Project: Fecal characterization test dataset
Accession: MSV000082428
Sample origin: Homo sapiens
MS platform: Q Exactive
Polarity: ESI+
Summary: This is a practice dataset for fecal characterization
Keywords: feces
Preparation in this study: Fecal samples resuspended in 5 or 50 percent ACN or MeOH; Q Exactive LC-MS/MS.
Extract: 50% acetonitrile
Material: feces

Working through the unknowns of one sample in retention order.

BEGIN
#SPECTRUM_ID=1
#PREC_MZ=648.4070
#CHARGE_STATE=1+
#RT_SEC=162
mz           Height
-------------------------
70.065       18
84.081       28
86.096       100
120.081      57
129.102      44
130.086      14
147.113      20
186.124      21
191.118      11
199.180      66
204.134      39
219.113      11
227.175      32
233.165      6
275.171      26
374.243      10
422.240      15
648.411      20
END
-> [M+H]+ of C32H53N7O7; a weak lead is CCC(C)C(NC(=O)C(N)CC(C)C)C(=O)NC(Cc1ccccc1)C(=O)NC(C)C(=O)NCC(=O)NC(CCCCN)C(=O)O or something close to it. Estimated probability 0.56.
Peak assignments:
  70.065 C4H8N+
  84.081 C5H10N+
  86.096 C5H12N+
  120.081 C8H10N+
  129.102 C6H13N2O+
  130.086 C6H12NO2+
  147.113 C6H15N2O2+
  186.124 C8H16N3O2+
  191.118 C11H15N2O+
  199.180 C11H23N2O+
  204.134 C8H18N3O3+
  219.113 C12H15N2O2+
  227.175 C12H23N2O2+
  233.165 C14H21N2O+
  275.171 C11H23N4O4+
  374.243 C21H32N3O3+
  422.240 C20H32N5O5+
  648.411 C32H54N7O7+ (precursor)
Possible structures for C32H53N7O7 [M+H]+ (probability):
  CCC(C)C(NC(=O)C(N)CC(C)C)C(=O)NC(Cc1ccccc1)C(=O)NC(C)C(=O)NCC(=O)NC(CCCCN)C(=O)O, p=0.56
  something else, p=0.44

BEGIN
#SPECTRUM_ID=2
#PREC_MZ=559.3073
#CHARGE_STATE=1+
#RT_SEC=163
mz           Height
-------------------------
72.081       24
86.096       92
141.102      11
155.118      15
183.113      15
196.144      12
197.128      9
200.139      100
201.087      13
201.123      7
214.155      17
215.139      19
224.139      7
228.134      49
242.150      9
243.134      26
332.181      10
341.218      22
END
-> Ion C24H43N6O9+, likely [M+H]+ of C24H42N6O9; structure open. Estimated probability 0.89.
Peak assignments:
  72.081 C4H10N+
  86.096 C5H12N+
  141.102 C7H13N2O+
  155.118 C8H15N2O+
  183.113 C9H15N2O2+
  196.144 C10H18N3O+
  197.128 C10H17N2O2+
  200.139 C9H18N3O2+
  201.087 C8H13N2O4+
  201.123 C9H17N2O3+
  214.155 C10H20N3O2+
  215.139 C10H19N2O3+
  224.139 C11H18N3O2+
  228.134 C10H18N3O3+
  242.150 C11H20N3O3+
  243.134 C11H19N2O4+
  332.181 C14H26N3O6+

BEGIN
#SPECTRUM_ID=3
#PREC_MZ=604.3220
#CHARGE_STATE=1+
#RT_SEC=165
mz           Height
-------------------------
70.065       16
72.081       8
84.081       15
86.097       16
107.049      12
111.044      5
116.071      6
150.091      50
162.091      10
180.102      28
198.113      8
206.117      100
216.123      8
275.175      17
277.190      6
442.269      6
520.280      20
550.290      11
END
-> Tentative composition C31H46N3O9+. Estimated probability 0.59.
Peak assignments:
  70.065 C4H8N+
  72.081 C4H10N+
  84.081 C5H10N+
  86.097 C5H12N+
  107.049 C7H7O+
  111.044 C6H7O2+
  116.071 C5H10NO2+
  150.091 C9H12NO+
  162.091 C10H12NO+
  180.102 C10H14NO2+
  198.113 C10H16NO3+
  206.117 C12H16NO2+
  216.123 C10H18NO4+
  275.175 C16H23N2O2+
  277.190 C16H25N2O2+
  442.269 C25H36N3O4+
  520.280 C30H38N3O5+
  550.290 C31H40N3O6+
Possible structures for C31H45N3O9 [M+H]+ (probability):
  O=C(CCc1ccc(O)cc1)NCCCN(CCCCNCC(=O)C(O)C(O)C(O)CO)C(=O)CCc1ccc(O)cc1 (in silico), p=0.14
  something else, p=0.86

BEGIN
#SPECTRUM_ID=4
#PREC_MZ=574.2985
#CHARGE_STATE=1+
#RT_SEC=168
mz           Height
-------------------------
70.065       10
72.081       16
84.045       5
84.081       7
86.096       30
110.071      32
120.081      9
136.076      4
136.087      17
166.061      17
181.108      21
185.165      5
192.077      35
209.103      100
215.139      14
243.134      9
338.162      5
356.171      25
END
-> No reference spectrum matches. No formula scored well. Fragments with one fitting formula: 136.087 C7H10N3+, 120.081 C8H10N+, 110.071 C5H8N3+, 86.096 C5H12N+, 84.081 C5H10N+, 84.045 C4H6NO+, 72.081 C4H10N+, 70.065 C4H8N+.

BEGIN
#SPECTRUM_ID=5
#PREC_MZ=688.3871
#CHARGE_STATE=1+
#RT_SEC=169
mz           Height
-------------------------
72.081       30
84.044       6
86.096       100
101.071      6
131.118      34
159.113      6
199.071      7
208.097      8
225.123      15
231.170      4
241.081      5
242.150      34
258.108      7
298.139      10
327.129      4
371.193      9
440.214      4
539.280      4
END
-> Ion C30H54N7O11+, likely [M+H]+ of C30H53N7O11; structure open. Estimated probability 0.76.
Peak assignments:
  72.081 C4H10N+
  84.044 C4H6NO+
  86.096 C5H12N+
  101.071 C4H9N2O+
  131.118 C6H15N2O+
  159.113 C7H15N2O2+
  199.071 C8H11N2O4+
  208.097 C11H14NO3+
  225.123 C11H17N2O3+
  231.170 C11H23N2O3+
  241.081 C10H13N2O5+
  242.150 C11H20N3O3+
  258.108 C10H16N3O5+
  298.139 C13H20N3O5+

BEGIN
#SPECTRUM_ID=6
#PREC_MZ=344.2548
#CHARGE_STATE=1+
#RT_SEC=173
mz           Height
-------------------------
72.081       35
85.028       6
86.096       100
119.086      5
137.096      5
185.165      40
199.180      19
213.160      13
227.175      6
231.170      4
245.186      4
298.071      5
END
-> [M+H]+ of C17H33N3O4; a weak lead is Val-Leu-Ile, CCC(C)C(NC(=O)C(CC(C)C)NC(=O)C(N)C(C)C)C(=O)O or something close to it. Class: Polypeptides. Estimated probability 0.51.
Peak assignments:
  72.081 C4H10N+
  85.028 C4H5O2+
  86.096 C5H12N+
  119.086 C9H11+
  137.096 C9H13O+
  185.165 C10H21N2O+
  199.180 C11H23N2O+
  213.160 C11H21N2O2+
  227.175 C12H23N2O2+
  231.170 C11H23N2O3+
Possible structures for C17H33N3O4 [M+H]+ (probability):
  Val-Ile-Ile, CCC(C)C(NC(=O)C(NC(=O)C(N)C(C)C)C(C)CC)C(=O)O, p=0.06
  Val-Ile-Leu, CCC(C)C(NC(=O)C(N)C(C)C)C(=O)NC(CC(C)C)C(=O)O, p=0.04
  Val-Leu-Ile, CCC(C)C(NC(=O)C(CC(C)C)NC(=O)C(N)C(C)C)C(=O)O, p=0.03
  something else, p=0.87

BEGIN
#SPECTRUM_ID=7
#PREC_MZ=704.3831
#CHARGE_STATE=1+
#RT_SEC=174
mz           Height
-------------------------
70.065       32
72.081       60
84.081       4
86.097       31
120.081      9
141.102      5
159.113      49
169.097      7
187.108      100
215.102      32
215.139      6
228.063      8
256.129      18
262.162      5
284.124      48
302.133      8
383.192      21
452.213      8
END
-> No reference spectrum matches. No formula scored well. Fragments with one fitting formula: 169.097 C8H13N2O2+, 159.113 C7H15N2O2+, 141.102 C7H13N2O+, 120.081 C8H10N+, 86.097 C5H12N+, 72.081 C4H10N+, 70.065 C4H8N+.

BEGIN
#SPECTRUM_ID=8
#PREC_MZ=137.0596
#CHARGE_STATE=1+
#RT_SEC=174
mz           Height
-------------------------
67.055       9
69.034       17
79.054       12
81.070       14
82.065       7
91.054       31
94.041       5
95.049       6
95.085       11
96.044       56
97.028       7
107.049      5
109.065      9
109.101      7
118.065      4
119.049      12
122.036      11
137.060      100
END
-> Ion C8H9O2+, likely [M+H]+ of C8H8O2; structure open. Estimated probability 0.73.
Peak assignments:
  67.055 C5H7+
  69.034 C4H5O+
  79.054 C6H7+
  81.070 C6H9+
  91.054 C7H7+
  95.049 C6H7O+
  97.028 C5H5O2+
  107.049 C7H7O+
  109.065 C7H9O+
  119.049 C8H7O+
  122.036 C7H6O2+•
  137.060 C8H9O2+ (precursor)
Possible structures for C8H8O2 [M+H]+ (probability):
  Benzyl formate, O=COCc1ccccc1, p=0.22
  4-(2-Furanyl)-3-buten-2-one, CC(=O)C=Cc1ccco1, p=0.13
  3-(3-methylfuran-2-yl)prop-2-enal, Cc1ccoc1C=CC=O, p=0.10
  something else, p=0.55

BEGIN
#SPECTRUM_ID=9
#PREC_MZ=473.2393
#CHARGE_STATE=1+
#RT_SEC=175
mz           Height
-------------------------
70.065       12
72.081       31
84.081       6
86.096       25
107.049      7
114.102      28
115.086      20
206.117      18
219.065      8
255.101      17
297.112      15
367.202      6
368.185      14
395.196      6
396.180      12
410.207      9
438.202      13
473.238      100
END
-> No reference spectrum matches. Formula candidates: C24H33N4O6+, score 0.31. Mass differences fit H2O + NH3 to 438.202. Fragments with one fitting formula: 115.086 C5H11N2O+, 114.102 C5H12N3+, 107.049 C7H7O+, 86.096 C5H12N+, 84.081 C5H10N+, 72.081 C4H10N+, 70.065 C4H8N+.

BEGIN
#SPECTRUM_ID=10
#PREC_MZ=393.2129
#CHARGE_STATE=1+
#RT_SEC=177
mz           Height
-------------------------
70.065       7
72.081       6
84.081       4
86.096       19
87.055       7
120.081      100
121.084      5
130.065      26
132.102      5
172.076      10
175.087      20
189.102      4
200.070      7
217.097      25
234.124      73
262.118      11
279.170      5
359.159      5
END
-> [M+H]+ of C19H28N4O5; a weak lead is Asn-Phe-Leu, CC(C)CC(NC(=O)C(Cc1ccccc1)NC(=O)C(N)CC(N)=O)C(=O)O or something close to it. Class: Polypeptides. Estimated probability 0.53.
Peak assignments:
  70.065 C4H8N+
  72.081 C4H10N+
  84.081 C5H10N+
  86.096 C5H12N+
  87.055 C3H7N2O+
  120.081 C8H10N+
  130.065 C9H8N+
  132.102 C6H14NO2+
  172.076 C11H10NO+
  175.087 C10H11N2O+
  189.102 C11H13N2O+
  200.070 C12H10NO2+
  217.097 C12H13N2O2+
  234.124 C12H16N3O2+
  262.118 C13H16N3O3+
  279.170 C15H23N2O3+
Possible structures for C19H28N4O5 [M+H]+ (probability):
  Asn-Phe-Leu, CC(C)CC(NC(=O)C(Cc1ccccc1)NC(=O)C(N)CC(N)=O)C(=O)O, p=0.32
  Asn-Phe-Ile, CCC(C)C(NC(=O)C(Cc1ccccc1)NC(=O)C(N)CC(N)=O)C(=O)O, p=0.09
  something else, p=0.59

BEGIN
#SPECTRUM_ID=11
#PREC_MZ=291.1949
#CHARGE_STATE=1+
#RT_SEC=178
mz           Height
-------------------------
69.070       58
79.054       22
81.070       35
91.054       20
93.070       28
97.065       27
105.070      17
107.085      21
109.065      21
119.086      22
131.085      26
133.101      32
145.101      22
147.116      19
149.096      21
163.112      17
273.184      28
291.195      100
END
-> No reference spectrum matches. No formula scored well. Mass differences fit H2O to 273.184. Fragments with one fitting formula: 163.112 C11H15O+, 149.096 C10H13O+, 147.116 C11H15+, 145.101 C11H13+, 133.101 C10H13+, 131.085 C10H11+, 119.086 C9H11+, 109.065 C7H9O+, 107.085 C8H11+, 105.070 C8H9+, 97.065 C6H9O+, 93.070 C7H9+, 91.054 C7H7+, 81.070 C6H9+, 79.054 C6H7+, 69.070 C5H9+.

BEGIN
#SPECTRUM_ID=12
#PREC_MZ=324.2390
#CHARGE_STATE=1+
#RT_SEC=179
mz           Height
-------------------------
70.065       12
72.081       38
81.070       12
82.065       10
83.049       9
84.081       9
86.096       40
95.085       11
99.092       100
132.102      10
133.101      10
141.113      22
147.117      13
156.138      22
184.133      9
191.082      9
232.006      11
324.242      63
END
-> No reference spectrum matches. Formula candidates: C16H30N5O2+, score 0.30. Fragments with one fitting formula: 141.113 C6H13N4+, 133.101 C10H13+, 132.102 C6H14NO2+, 99.092 C5H11N2+, 95.085 C7H11+, 86.096 C5H12N+, 84.081 C5H10N+, 83.049 C5H7O+, 82.065 C5H8N+, 81.070 C6H9+, 72.081 C4H10N+, 70.065 C4H8N+.

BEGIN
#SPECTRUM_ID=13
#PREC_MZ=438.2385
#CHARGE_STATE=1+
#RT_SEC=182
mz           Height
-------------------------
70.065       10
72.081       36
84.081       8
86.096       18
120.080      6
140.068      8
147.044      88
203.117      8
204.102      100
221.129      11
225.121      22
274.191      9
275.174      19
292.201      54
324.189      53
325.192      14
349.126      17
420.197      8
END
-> [M+H]+ of C25H31N3O4; probably Dicoumaroyl Spermidine, O=C(C=Cc1ccc(O)cc1)NCCCCNCCCNC(=O)C=Cc1ccc(O)cc1 or a near isomer. Estimated probability 0.80.
Peak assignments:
  70.065 C4H8N+
  72.081 C4H10N+
  84.081 C5H10N+
  86.096 C5H12N+
  120.080 C8H10N+
  147.044 C9H7O2+
  203.117 C12H15N2O+
  204.102 C12H14NO2+
  221.129 C12H17N2O2+
  274.191 C16H24N3O+
  292.201 C16H26N3O2+
Possible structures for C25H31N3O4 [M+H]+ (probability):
  Dicoumaroyl Spermidine, O=C(C=Cc1ccc(O)cc1)NCCCCNCCCNC(=O)C=Cc1ccc(O)cc1, p=0.37
  O=C1CC(c2ccc(O)cc2)NCCCN(C(=O)C=Cc2ccc(O)cc2)CCCCN1, p=0.12
  something else, p=0.51

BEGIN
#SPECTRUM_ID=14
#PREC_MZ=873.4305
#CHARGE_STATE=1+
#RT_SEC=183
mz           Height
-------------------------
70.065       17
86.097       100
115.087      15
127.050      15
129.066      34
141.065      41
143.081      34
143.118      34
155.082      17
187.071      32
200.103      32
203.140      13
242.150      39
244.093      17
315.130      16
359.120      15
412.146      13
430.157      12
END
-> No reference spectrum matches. No formula scored well. Fragments with one fitting formula: 155.082 C7H11N2O2+, 143.118 C7H15N2O+, 143.081 C6H11N2O2+, 141.065 C6H9N2O2+, 129.066 C5H9N2O2+, 127.050 C5H7N2O2+, 115.087 C5H11N2O+, 86.097 C5H12N+, 70.065 C4H8N+.

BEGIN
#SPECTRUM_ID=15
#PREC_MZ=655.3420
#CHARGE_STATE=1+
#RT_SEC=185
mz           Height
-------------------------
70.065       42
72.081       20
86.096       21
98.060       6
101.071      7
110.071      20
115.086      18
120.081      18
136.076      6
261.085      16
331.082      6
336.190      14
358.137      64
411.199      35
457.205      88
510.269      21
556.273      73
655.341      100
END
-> Tentative composition C31H48N6NaO8+. Estimated probability 0.68.
Peak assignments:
  70.065 C4H8N+
  72.081 C4H10N+
  86.096 C5H12N+
  98.060 C5H8NO+
  101.071 C4H9N2O+
  110.071 C5H8N3+
  115.086 C5H11N2O+
  120.081 C8H10N+
  136.076 C8H10NO+
  336.190 C15H27N3NaO4+
  358.137 C16H21N3NaO5+
  510.269 C25H37N5NaO5+
  556.273 C26H39N5NaO7+
  655.341 C31H48N6NaO8+ (precursor)

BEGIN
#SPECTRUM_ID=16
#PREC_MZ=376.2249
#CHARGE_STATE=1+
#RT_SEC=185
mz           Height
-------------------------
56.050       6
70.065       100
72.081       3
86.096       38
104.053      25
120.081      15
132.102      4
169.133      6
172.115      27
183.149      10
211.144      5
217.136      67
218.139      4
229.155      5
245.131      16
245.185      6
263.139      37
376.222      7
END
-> Ion C20H30N3O4+, likely [M+H]+ of C20H29N3O4; structure open. Estimated probability 0.75.
Peak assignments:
  56.050 C3H6N+
  70.065 C4H8N+
  86.096 C5H12N+
  120.081 C8H10N+
  132.102 C6H14NO2+
  169.133 C9H17N2O+
  183.149 C10H19N2O+
  211.144 C11H19N2O2+
  229.155 C11H21N2O3+
  245.185 C12H25N2O3+
  263.139 C14H19N2O3+
  376.222 C20H30N3O4+ (precursor)

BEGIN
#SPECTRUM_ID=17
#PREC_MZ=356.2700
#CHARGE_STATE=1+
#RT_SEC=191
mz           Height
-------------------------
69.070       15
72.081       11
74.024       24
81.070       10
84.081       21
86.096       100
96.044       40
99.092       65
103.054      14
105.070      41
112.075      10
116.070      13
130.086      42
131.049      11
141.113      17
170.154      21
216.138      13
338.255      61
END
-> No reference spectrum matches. No formula scored well. Fragments with one fitting formula: 170.154 C10H20NO+, 141.113 C6H13N4+, 130.086 C6H12NO2+, 116.070 C5H10NO2+, 112.075 C6H10NO+, 105.070 C8H9+, 103.054 C8H7+, 99.092 C5H11N2+, 96.044 C5H6NO+, 86.096 C5H12N+, 84.081 C5H10N+, 81.070 C6H9+, 74.024 C2H4NO2+, 72.081 C4H10N+, 69.070 C5H9+.

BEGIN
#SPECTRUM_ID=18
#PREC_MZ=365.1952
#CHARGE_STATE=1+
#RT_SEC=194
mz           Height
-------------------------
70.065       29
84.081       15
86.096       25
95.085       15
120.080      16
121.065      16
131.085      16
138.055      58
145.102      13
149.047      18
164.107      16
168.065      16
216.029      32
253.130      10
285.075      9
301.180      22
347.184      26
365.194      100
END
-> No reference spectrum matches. No formula scored well. Mass differences fit H2O to 347.184, CH2O2 + H2O to 301.180. Fragments with one fitting formula: 164.107 C10H14NO+, 145.102 C11H13+, 138.055 C7H8NO2+, 131.085 C10H11+, 121.065 C8H9O+, 120.080 C8H10N+, 95.085 C7H11+, 86.096 C5H12N+, 84.081 C5H10N+, 70.065 C4H8N+.

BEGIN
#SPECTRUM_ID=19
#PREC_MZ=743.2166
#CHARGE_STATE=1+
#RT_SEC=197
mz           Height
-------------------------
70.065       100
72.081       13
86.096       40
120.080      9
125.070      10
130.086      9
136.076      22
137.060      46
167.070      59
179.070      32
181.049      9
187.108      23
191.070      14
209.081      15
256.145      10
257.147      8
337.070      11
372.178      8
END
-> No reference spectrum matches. No formula scored well. Fragments with one fitting formula: 137.060 C8H9O2+, 136.076 C8H10NO+, 130.086 C6H12NO2+, 120.080 C8H10N+, 86.096 C5H12N+, 72.081 C4H10N+, 70.065 C4H8N+.

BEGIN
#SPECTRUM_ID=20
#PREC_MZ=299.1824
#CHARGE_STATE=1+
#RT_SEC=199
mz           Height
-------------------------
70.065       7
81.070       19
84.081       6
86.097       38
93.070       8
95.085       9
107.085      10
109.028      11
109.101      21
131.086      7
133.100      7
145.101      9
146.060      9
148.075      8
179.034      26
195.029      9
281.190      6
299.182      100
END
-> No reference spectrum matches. No formula scored well. Fragments with one fitting formula: 145.101 C11H13+, 131.086 C10H11+, 109.101 C8H13+, 107.085 C8H11+, 95.085 C7H11+, 93.070 C7H9+, 86.097 C5H12N+, 84.081 C5H10N+, 81.070 C6H9+, 70.065 C4H8N+.

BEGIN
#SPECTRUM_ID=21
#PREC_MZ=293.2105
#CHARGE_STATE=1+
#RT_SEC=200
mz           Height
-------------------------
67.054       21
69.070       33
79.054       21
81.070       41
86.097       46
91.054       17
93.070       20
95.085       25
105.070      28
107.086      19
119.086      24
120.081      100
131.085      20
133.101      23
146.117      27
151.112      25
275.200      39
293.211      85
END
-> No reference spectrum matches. No formula scored well. Mass differences fit H2O to 275.200. Fragments with one fitting formula: 151.112 C10H15O+, 133.101 C10H13+, 131.085 C10H11+, 119.086 C9H11+, 107.086 C8H11+, 105.070 C8H9+, 95.085 C7H11+, 93.070 C7H9+, 91.054 C7H7+, 86.097 C5H12N+, 81.070 C6H9+, 79.054 C6H7+, 69.070 C5H9+, 67.054 C5H7+.

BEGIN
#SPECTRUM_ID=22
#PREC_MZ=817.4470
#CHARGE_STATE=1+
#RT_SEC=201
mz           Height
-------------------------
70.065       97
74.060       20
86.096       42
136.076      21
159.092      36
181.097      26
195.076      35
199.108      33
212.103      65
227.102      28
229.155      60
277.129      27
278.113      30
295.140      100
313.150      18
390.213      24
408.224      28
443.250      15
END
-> Tentative composition C39H61N8O11+. Estimated probability 0.56.
Peak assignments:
  70.065 C4H8N+
  74.060 C3H8NO+
  86.096 C5H12N+
  136.076 C8H10NO+
  159.092 C10H11N2+
  181.097 C9H13N2O2+
  195.076 C9H11N2O3+
  199.108 C9H15N2O3+
  212.103 C9H14N3O3+
  227.102 C10H15N2O4+
  229.155 C11H21N2O3+
  277.129 C13H17N4O3+
  278.113 C13H16N3O4+

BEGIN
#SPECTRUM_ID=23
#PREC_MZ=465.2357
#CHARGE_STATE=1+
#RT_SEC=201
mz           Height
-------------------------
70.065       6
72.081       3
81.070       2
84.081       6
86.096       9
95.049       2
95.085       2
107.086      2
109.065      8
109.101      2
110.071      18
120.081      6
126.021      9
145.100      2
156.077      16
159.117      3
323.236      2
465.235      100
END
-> Ion C25H34N2NaO5+, likely [M+Na]+ of C25H34N2O5; structure open. Another ion of the same compound would help confirm this. Estimated probability 0.76.
Peak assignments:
  70.065 C4H8N+
  72.081 C4H10N+
  81.070 C6H9+
  84.081 C5H10N+
  86.096 C5H12N+
  95.049 C6H7O+
  95.085 C7H11+
  107.086 C8H11+
  109.065 C7H9O+
  109.101 C8H13+
  120.081 C8H10N+
  145.100 C11H13+
  159.117 C12H15+
  323.236 C23H31O+
  465.235 C25H34N2NaO5+ (precursor)

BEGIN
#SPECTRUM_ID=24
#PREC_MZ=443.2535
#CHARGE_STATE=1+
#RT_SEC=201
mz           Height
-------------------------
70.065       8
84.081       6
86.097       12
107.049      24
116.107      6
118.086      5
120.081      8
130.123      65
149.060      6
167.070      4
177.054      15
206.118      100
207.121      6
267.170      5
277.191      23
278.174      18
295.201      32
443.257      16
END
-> Ion C25H35N2O5+, likely [M+H]+ of C25H34N2O5; structure open. Estimated probability 0.80.
Peak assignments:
  70.065 C4H8N+
  84.081 C5H10N+
  86.097 C5H12N+
  107.049 C7H7O+
  116.107 C6H14NO+
  118.086 C5H12NO2+
  120.081 C8H10N+
  130.123 C7H16NO+
  149.060 C9H9O2+
  167.070 C9H11O3+
  177.054 C10H9O3+
  206.118 C12H16NO2+
  267.170 C14H23N2O3+
  277.191 C16H25N2O2+
  295.201 C16H27N2O3+
  443.257 C25H35N2O5+ (precursor)
Possible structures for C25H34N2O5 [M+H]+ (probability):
  O=C(CCc1ccc(O)cc1)NCCCN(CCCCO)C(=O)CCc1ccc(O)cc1 (in silico), p=0.18
  something else, p=0.82

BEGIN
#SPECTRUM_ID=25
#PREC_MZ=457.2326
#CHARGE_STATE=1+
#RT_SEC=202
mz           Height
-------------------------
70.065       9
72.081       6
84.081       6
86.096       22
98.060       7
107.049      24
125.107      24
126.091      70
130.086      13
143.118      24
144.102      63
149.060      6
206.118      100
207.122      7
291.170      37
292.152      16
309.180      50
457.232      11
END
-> Tentative composition C25H33N2O6+. Estimated probability 0.50.
Peak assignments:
  70.065 C4H8N+
  72.081 C4H10N+
  84.081 C5H10N+
  86.096 C5H12N+
  98.060 C5H8NO+
  107.049 C7H7O+
  125.107 C7H13N2+
  126.091 C7H12NO+
  130.086 C6H12NO2+
  143.118 C7H15N2O+
  144.102 C7H14NO2+
  149.060 C9H9O2+
  206.118 C12H16NO2+
  291.170 C16H23N2O3+
  309.180 C16H25N2O4+
  457.232 C25H33N2O6+ (precursor)
Possible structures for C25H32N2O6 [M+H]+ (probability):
  O=C(O)CCCN(CCCNC(=O)CCc1ccc(O)cc1)C(=O)CCc1ccc(O)cc1 (in silico), p=0.12
  something else, p=0.88
